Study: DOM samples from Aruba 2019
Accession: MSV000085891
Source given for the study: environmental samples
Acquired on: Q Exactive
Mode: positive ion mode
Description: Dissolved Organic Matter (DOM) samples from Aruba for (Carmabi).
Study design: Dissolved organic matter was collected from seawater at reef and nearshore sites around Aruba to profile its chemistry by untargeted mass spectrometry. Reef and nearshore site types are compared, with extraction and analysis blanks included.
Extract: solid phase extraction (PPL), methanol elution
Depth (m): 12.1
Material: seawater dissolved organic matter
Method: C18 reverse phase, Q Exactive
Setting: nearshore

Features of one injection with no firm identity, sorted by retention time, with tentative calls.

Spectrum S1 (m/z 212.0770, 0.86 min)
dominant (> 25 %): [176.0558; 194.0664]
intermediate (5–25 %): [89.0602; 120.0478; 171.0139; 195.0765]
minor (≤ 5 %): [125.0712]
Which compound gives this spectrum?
Best ion formula, uncertain: C6H14NO7+. This ion alone may not settle the call. Estimated probability 0.87.
Peaks: 194.0664: C6H12NO6+ (loss of H2O); 176.0558: C6H10NO5+ (loss of 2 H2O); 89.0602: C4H9O2+ (loss of C2H5NO5)

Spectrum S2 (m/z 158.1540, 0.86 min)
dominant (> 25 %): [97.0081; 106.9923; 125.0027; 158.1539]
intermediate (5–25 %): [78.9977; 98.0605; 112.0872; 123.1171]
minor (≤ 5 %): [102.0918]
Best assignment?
Best ion formula, uncertain: C9H20NO+. This scan alone may not settle the call. Some main peaks are unassigned, so the spectrum may be mixed.

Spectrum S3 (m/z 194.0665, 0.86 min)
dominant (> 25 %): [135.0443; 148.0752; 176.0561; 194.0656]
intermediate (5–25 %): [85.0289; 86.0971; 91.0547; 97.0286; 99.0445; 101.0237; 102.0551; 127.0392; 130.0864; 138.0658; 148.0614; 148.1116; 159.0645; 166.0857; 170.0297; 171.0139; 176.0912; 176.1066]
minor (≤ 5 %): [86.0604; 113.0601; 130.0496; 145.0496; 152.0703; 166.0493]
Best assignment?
C6H12NO6+; most likely C6H11NO6 as [M+H]+. No structure assigned. Estimated probability 0.74.
Peaks: 194.0656: precursor; 176.0561: C6H10NO5+ (loss of H2O); 148.0614: C5H10NO4+ (loss of CH2O2); 130.0496: C5H8NO3+ (loss of CH2O2 + H2O); 102.0551: C4H8NO2+ (loss of C2H4O4); 101.0237: C4H5O3+ (loss of C2H7NO3); 99.0445: C5H7O2+ (loss of CH5NO4); 97.0286: C5H5O2+ (loss of CH7NO4); 86.0604: C4H8NO+ (loss of C2H4O5); 85.0289: C4H5O2+ (loss of C2H7NO4)

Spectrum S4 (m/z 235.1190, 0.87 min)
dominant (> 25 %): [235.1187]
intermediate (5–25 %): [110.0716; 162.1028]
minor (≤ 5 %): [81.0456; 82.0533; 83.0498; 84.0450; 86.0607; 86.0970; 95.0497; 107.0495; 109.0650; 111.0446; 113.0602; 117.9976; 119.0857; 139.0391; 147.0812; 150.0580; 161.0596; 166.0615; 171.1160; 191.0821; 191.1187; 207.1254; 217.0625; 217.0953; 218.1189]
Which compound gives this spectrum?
[M+H]+ of C11H14N4O2; best candidate, uncertain: Cyclo(his-pro), O=C1C(Cc2cnc[nH]2)N=C(O)C2CCCN12. Class: Carboxylic acids and derivatives. Estimated probability 0.61.
Peaks: 235.1187: precursor; 191.0821: C10H11N2O2+ (loss of CH4N2); 166.0615: C7H8N3O2+ (loss of C4H7N); 162.1028: C9H12N3+ (loss of C2H3NO2); 119.0857: C9H11+ (loss of C2H4N4O2); 113.0602: C6H9O2+ (loss of C5H6N4); 111.0446: C6H7O2+ (loss of C5H8N4); 110.0716: C5H8N3+ (loss of C6H7NO2); 109.0650: C7H9O+ (loss of C4H6N4O); 107.0495: C7H7O+ (loss of C4H8N4O); 95.0497: C6H7O+ (loss of C5H8N4O); 86.0970: C5H12N+ (loss of C6H3N3O2); 86.0607: C4H8NO+ (loss of C7H7N3O); 84.0450: C4H6NO+ (loss of C7H9N3O); 83.0498: C5H7O+ (loss of C6H8N4O); 81.0456: C4H5N2+ (loss of C7H10N2O2)
Candidates for C11H14N4O2 [M+H]+, with the chance of each: Cyclo(his-pro), O=C1C(Cc2cnc[nH]2)N=C(O)C2CCCN12 (61%); none of these (39%)

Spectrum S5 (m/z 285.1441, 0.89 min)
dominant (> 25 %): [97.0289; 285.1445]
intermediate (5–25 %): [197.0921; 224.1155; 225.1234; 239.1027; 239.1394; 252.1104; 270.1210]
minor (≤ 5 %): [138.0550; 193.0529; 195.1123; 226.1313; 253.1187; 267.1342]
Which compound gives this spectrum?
[M+H]+ of C13H20N2O5, probably Palythene, CC=CNC1=C(OC)C(=NCC(=O)O)CC(O)(CO)C1. Class: Carboxylic acids and derivatives. Estimated probability 0.73.
Peaks: 285.1445: precursor; 270.1210: C12H18N2O5+•; 267.1342: C13H19N2O4+ (loss of H2O); 253.1187: C12H17N2O4+ (loss of CH4O); 252.1104: C12H16N2O4+•; 239.1394: C12H19N2O3+ (loss of CH2O2); 239.1027: C11H15N2O4+ (loss of C2H6O); 226.1313: C11H18N2O3+•; 225.1234: C11H17N2O3+ (loss of C2H4O2); 224.1155: C11H16N2O3+•; 197.0921: C9H13N2O3+ (loss of C4H8O2); 195.1123: C10H15N2O2+ (loss of C3H6O3); 138.0550: C7H8NO2+ (loss of C6H13NO3); 97.0289: C5H5O2+ (loss of C8H16N2O3)
Candidates for C13H20N2O5 [M+H]+, with the chance of each: Palythene, CC=CNC1=C(OC)C(=NCC(=O)O)CC(O)(CO)C1 (73%); none of these (27%)

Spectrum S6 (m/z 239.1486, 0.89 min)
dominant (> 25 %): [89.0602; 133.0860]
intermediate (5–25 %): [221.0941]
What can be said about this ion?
[M+H]+ of C10H22O6, probably pentaethylene glycol, OCCOCCOCCOCCOCCO. Class: Organooxygen compounds. Estimated probability 0.83.
Peaks: 133.0860: C6H13O3+ (loss of C4H10O3); 89.0602: C4H9O2+ (loss of C6H14O4)
Candidates for C10H22O6 [M+H]+, with the chance of each: pentaethylene glycol, OCCOCCOCCOCCOCCO (83%); none of these (17%)

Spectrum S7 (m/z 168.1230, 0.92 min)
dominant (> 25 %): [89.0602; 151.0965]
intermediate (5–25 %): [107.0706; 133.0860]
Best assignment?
[M+NH4]+ of C6H14O4, probably Triethylene glycol, OCCOCCOCCO. Class: Organooxygen compounds. Estimated probability 0.81.
Peaks: 151.0965: C6H15O4+ (loss of NH3); 133.0860: C6H13O3+ (loss of H2O + NH3); 107.0706: C4H11O3+ (loss of C2H7NO); 89.0602: C4H9O2+ (loss of C2H9NO2)
Candidates for C6H14O4 [M+NH4]+, with the chance of each: Triethylene glycol, OCCOCCOCCO (81%); none of these (19%)

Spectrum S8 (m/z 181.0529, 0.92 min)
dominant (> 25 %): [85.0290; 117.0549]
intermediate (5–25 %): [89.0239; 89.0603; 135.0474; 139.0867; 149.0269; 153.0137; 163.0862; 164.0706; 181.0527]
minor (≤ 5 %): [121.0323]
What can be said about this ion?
C6H13O4S+; most likely C6H12O4S as [M+H]+. No structure assigned. Estimated probability 0.90.
Peaks: 181.0527: precursor; 149.0269: C5H9O3S+ (loss of CH4O); 135.0474: C5H11O2S+ (loss of CH2O2); 121.0323: C4H9O2S+ (loss of C2H4O2); 117.0549: C5H9O3+ (loss of CH4OS); 89.0603: C4H9O2+ (loss of C2H4O2S); 89.0239: C3H5O3+ (loss of C3H8OS); 85.0290: C4H5O2+ (loss of C2H8O2S)

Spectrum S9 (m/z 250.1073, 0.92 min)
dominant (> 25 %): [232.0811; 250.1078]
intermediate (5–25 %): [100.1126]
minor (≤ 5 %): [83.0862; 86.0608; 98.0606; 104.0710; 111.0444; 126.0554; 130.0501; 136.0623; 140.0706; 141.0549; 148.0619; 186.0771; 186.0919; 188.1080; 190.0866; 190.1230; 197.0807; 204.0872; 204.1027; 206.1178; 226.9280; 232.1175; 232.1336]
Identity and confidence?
Best ion formula, uncertain: C13H16NO4+.

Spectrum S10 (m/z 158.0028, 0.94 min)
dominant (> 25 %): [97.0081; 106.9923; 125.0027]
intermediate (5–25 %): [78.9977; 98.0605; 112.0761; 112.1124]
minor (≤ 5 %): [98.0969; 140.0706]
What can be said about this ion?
No confident match or formula.

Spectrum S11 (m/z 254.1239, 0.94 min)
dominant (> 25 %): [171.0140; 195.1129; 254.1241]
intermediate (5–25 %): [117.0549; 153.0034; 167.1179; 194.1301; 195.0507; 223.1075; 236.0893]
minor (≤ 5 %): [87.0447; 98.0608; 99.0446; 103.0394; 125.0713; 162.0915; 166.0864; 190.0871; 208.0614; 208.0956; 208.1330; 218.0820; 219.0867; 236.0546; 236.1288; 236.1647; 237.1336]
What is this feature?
Mass differences fit C3H9N to 195.0507. Low-mass fragments fit 117.0549 C5H9O3+, 103.0394 C4H7O3+, 87.0447 C4H7O2+.

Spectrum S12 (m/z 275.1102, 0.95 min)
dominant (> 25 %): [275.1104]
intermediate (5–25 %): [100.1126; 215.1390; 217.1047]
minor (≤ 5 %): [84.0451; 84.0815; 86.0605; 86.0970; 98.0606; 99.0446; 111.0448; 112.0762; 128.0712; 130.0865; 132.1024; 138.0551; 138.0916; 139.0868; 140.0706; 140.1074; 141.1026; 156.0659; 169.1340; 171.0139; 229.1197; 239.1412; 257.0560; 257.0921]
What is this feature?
Low-mass fragments fit 156.0659 C7H10NO3+, 141.1026 C7H13N2O+, 140.1074 C8H14NO+, 140.0706 C7H10NO2+, 139.0868 C7H11N2O+, 138.0916 C8H12NO+, 138.0551 C7H8NO2+, 132.1024 C6H14NO2+, 130.0865 C6H12NO2+, 128.0712 C6H10NO2+, 112.0762 C6H10NO+, 100.1126 C6H14N+, 99.0446 C5H7O2+, 98.0606 C5H8NO+, 86.0970 C5H12N+, 86.0605 C4H8NO+. Often a marker: 86.0970 (leucine or isoleucine immonium); isomers are possible.

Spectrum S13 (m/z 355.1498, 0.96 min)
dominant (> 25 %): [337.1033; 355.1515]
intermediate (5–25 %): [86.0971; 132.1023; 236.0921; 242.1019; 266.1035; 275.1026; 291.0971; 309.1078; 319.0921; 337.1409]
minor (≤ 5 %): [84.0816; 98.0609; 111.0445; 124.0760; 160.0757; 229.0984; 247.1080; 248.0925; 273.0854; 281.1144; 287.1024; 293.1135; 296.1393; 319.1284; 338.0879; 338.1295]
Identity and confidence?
Best ion formula, uncertain: C16H23N2O7+. This ion alone may not settle the call. Estimated probability 0.75.
Peaks: 355.1515: precursor; 337.1409: C16H21N2O6+ (loss of H2O); 319.1284: C16H19N2O5+ (loss of 2 H2O); 309.1078: C14H17N2O6+ (loss of C2H6O); 293.1135: C14H17N2O5+ (loss of C2H6O2); 291.0971: C14H15N2O5+ (loss of C2H8O2); 287.1024: C15H15N2O4+ (loss of CH8O3); 281.1144: C13H17N2O5+ (loss of C3H6O2); 275.1026: C14H15N2O4+ (loss of C2H8O3); 273.0854: C11H15NO7+•; 266.1035: C13H16NO5+ (loss of C3H7NO2); 248.0925: C13H14NO4+ (loss of C3H9NO3); 247.1080: C13H15N2O3+ (loss of C3H8O4); 242.1019: C11H16NO5+ (loss of C5H7NO2); 236.0921: C12H14NO4+ (loss of C4H9NO3); 229.0984: C13H13N2O2+ (loss of C3H10O5); 160.0757: C10H10NO+ (loss of C6H13NO6); 132.1023: C6H14NO2+; 124.0760: C7H10NO+; 111.0445: C6H7O2+; 98.0609: C5H8NO+; 86.0971: C5H12N+; 84.0816: C5H10N+

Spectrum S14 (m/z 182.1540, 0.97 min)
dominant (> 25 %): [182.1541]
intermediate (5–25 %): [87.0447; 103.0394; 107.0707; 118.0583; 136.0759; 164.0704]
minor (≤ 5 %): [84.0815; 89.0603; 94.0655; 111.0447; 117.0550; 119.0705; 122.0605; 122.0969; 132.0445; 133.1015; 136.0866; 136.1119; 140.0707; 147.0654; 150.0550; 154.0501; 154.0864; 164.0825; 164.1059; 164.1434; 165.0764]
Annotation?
Best ion formula, uncertain: C11H20NO+.

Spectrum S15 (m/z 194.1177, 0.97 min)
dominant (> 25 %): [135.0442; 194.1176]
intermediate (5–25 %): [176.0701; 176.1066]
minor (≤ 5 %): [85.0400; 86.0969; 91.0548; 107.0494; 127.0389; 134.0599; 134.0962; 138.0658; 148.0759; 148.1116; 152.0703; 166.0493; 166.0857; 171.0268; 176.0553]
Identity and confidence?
C11H16NO2+; most likely C11H15NO2 as [M+H]+. No structure assigned. Estimated probability 0.84.
Peaks: 194.1176: precursor; 176.1066: C11H14NO+ (loss of H2O); 166.0857: C9H12NO2+ (loss of C2H4); 152.0703: C8H10NO2+ (loss of C3H6); 148.1116: C10H14N+ (loss of CH2O2); 148.0759: C9H10NO+ (loss of C2H6O); 135.0442: C8H7O2+ (loss of C3H9N); 134.0962: C9H12N+ (loss of C2H4O2); 134.0599: C8H8NO+ (loss of C3H8O); 107.0494: C7H7O+ (loss of C4H9NO); 91.0548: C7H7+ (loss of C4H9NO2); 86.0969: C5H12N+ (loss of C6H4O2)

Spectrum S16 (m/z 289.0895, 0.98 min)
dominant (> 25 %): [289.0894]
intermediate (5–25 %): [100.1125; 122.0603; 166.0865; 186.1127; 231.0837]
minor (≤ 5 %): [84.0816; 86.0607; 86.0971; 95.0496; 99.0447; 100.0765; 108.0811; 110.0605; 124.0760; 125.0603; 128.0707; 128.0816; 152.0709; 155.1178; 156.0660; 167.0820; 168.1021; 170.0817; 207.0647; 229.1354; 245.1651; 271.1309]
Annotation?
Low-mass fragments fit 170.0817 C8H12NO3+, 167.0820 C8H11N2O2+, 166.0865 C9H12NO2+, 156.0660 C7H10NO3+, 152.0709 C8H10NO2+, 128.0816 C5H10N3O+, 128.0707 C6H10NO2+, 125.0603 C7H9O2+, 124.0760 C7H10NO+, 122.0603 C7H8NO+, 110.0605 C6H8NO+, 108.0811 C7H10N+, 95.0496 C6H7O+.

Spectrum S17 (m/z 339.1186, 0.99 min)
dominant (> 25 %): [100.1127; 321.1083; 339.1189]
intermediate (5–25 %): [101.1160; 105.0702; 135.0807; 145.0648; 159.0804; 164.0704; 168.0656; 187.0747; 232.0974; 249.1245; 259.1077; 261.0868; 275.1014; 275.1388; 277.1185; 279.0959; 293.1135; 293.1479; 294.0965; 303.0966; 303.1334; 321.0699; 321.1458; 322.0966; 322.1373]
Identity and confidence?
C15H19N2O7+; most likely C15H18N2O7 as [M+H]+. No structure assigned. Estimated probability 0.84.
Peaks: 339.1189: precursor; 321.1083: C15H17N2O6+ (loss of H2O); 293.1135: C14H17N2O5+ (loss of CH2O2); 277.1185: C14H17N2O4+ (loss of CH2O3); 261.0868: C13H13N2O4+ (loss of C2H6O3); 259.1077: C14H15N2O3+ (loss of CH4O4); 249.1245: C13H17N2O3+ (loss of C2H2O4); 232.0974: C13H14NO3+ (loss of C2H5NO4); 187.0747: C12H11O2+ (loss of C3H8N2O5); 168.0656: C8H10NO3+ (loss of C7H9NO4); 164.0704: C9H10NO2+ (loss of C6H9NO5); 159.0804: C11H11O+ (loss of C4H8N2O6); 145.0648: C10H9O+ (loss of C5H10N2O6); 135.0807: C9H11O+; 105.0702: C8H9+; 100.1127: C6H14N+

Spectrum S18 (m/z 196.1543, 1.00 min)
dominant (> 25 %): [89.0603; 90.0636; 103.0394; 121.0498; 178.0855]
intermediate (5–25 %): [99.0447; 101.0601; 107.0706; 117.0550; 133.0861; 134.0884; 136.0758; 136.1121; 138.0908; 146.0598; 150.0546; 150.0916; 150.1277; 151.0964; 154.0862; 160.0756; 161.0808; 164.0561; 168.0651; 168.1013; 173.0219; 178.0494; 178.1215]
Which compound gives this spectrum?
Best ion formula, uncertain: C8H22NO4+. The call may need more than this one scan.

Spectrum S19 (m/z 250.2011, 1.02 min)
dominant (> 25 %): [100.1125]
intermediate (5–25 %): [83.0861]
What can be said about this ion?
[M+H]+ of C12H27NO4; best candidate, uncertain: 2-[2-[2-(6-aminohexoxy)ethoxy]ethoxy]ethanol, NCCCCCCOCCOCCOCCO. Class: Organooxygen compounds. Estimated probability 0.52.
Peaks: 100.1125: C6H14N+ (loss of C6H14O4); 83.0861: C6H11+ (loss of C6H17NO4)
Candidates for C12H27NO4 [M+H]+, with the chance of each: 2-[2-[2-(6-aminohexoxy)ethoxy]ethoxy]ethanol, NCCCCCCOCCOCCOCCO (52%); none of these (48%)
